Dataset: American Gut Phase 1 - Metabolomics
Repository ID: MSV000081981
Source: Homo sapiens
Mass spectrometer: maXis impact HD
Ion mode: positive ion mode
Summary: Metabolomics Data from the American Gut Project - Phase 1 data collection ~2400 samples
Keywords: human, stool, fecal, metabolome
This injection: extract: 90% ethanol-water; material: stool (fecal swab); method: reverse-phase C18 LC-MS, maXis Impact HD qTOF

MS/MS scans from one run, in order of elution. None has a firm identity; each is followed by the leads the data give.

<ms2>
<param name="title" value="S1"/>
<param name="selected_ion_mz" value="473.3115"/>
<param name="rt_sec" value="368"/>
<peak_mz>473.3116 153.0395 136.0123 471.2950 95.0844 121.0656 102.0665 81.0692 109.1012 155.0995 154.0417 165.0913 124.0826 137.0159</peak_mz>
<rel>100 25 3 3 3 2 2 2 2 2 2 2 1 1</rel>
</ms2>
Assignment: Tentative composition C26H41N4O4+. The call may need more than this one scan.
Ranked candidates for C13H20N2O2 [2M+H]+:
  N-(4-aminobutyl)-3-(4-hydroxyphenyl)propanimidic acid, NCCCCNC(=O)CCc1ccc(O)cc1 (16%)
  N-(4-aminobutyl)-3-(2-hydroxyphenyl)propanamide, NCCCCNC(=O)CCc1ccccc1O (11%)
  N-(4-aminobutyl)-3-phenoxypropanamide, NCCCCNC(=O)CCOc1ccccc1 (8%)
  NCCCCNCC1COc2ccccc2O1 (3%)
  something else (62%)
Peaks:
  m/z 473.3116 precursor
  m/z 153.0395 C5H5N4O2+
  m/z 109.1012 C8H13+
  m/z 95.0844 C7H11+
  m/z 81.0692 C6H9+

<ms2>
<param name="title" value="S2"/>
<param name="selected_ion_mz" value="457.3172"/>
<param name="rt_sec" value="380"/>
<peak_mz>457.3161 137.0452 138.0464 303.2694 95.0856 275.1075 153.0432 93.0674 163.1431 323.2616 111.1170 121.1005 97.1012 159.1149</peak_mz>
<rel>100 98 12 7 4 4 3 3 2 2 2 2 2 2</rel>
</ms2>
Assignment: Tentative composition C26H41N4O3+.
Peaks:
  m/z 457.3161 precursor
  m/z 137.0452 C5H5N4O+
  m/z 95.0856 C7H11+

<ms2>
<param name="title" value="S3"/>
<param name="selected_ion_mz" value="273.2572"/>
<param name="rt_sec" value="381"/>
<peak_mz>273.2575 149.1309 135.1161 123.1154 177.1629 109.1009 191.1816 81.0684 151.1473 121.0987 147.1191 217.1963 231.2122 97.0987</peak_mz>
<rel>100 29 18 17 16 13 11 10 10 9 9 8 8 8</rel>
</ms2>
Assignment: The ion is C20H33+.

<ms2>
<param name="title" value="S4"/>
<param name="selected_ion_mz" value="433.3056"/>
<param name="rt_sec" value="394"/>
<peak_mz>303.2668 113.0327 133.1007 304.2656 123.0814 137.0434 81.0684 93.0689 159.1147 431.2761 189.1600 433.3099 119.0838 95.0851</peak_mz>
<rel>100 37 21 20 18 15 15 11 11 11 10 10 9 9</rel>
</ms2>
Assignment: Tentative composition C25H41N2O4+.
Peaks:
  m/z 303.2668 C21H35O+
  m/z 133.1007 C10H13+
  m/z 95.0851 C7H11+
  m/z 93.0689 C7H9+
  m/z 81.0684 C6H9+

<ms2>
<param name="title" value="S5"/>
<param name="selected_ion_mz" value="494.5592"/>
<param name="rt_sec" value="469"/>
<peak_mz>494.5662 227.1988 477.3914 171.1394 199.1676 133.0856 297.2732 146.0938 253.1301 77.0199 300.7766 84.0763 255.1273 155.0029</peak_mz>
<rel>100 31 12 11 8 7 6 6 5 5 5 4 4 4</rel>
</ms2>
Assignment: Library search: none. Formula: undetermined. Fragments with one fitting formula: 133.0856 C6H13O3+. Often a marker: 133.0856 (polyethylene glycol unit); isomers are possible.

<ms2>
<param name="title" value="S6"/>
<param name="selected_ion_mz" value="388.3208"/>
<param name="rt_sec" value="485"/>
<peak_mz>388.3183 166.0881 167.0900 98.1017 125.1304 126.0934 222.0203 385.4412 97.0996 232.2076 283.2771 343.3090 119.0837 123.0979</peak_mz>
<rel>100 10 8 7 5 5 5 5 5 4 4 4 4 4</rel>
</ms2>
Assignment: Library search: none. Formula: undetermined. Fragments with one fitting formula: 97.0996 C7H13+.

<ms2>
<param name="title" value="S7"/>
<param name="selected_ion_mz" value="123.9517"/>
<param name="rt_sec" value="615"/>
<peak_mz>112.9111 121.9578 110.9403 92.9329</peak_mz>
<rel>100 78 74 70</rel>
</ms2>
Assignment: Reads as inorganic or metal-containing ion.
